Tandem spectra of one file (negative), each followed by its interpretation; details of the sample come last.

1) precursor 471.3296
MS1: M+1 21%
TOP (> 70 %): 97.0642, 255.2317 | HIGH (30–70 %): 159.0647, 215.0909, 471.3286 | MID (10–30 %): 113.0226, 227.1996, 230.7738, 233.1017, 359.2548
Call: Fragments: 255.2317 C16H31O2-, 159.0647 C7H11O4-, 97.0642 C6H9O-. Best ion formula, uncertain: C26H47O7-. RT 989 s. Collision energy 25.

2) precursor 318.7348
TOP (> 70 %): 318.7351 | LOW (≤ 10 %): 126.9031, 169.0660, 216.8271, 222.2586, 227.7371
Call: Likely inorganic or metal-containing ion. RT 990 s. Collision energy 25.

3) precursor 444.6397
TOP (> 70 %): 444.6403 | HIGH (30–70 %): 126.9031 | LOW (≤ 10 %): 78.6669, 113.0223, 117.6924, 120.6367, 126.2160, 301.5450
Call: Likely inorganic or metal-containing ion. This scan alone may not settle the call. RT 988 s. Collision energy 25.

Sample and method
Organism or sample type: Mus musculus
Instrument: Thermo Q Exactive Plus Orbitrap
Study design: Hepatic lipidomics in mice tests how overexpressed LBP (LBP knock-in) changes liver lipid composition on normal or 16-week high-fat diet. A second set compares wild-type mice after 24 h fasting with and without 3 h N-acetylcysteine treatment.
Time: 16 weeks
Treatment: high-fat diet
Genotype: LBP overexpression knock-in (LBP KI/KI)
Material: liver
Method: negative mode, reversed phase C18
Title: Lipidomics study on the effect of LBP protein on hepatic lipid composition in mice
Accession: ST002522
